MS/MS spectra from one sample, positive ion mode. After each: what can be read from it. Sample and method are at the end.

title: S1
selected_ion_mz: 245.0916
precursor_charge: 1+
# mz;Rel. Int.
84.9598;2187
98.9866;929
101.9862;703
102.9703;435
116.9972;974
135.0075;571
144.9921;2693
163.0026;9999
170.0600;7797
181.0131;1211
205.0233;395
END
Reads as calcium adduct ion (CaC7H20NO4Na+). Estimated probability 0.65. tR 189 s.

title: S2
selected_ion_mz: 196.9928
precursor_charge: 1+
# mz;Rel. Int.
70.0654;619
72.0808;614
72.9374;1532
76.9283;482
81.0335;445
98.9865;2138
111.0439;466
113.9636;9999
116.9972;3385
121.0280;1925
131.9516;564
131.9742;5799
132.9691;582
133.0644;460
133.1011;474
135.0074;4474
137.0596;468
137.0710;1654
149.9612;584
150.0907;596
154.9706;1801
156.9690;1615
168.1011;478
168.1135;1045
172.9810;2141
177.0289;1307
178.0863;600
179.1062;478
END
Reads as inorganic or metal-containing ion. Estimated probability 0.80. tR 195 s.

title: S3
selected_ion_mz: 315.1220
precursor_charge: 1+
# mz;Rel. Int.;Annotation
105.0333;648;C7H5O+
149.0596;9999;C9H9O2+
230.8820;478;
232.9278;1820;
248.8918;637;
250.9380;1291;
END
Ion C18H19O5+, likely [M+H]+ of C18H18O5; structure open. A better scan would help confirm this. Estimated probability 0.76. tR 197 s.
Possible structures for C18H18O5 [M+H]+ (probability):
  4-Hydroxyenterolactone, O=C1OCC(Cc2cccc(O)c2)C1Cc1ccc(O)c(O)c1 (16%)
  not listed (84%)

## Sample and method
Instrument: Q Exactive
Method: C18 RP-UHPLC positive mode, Q Exactive
Run type: blank
Title: SEED Grants - - Urine
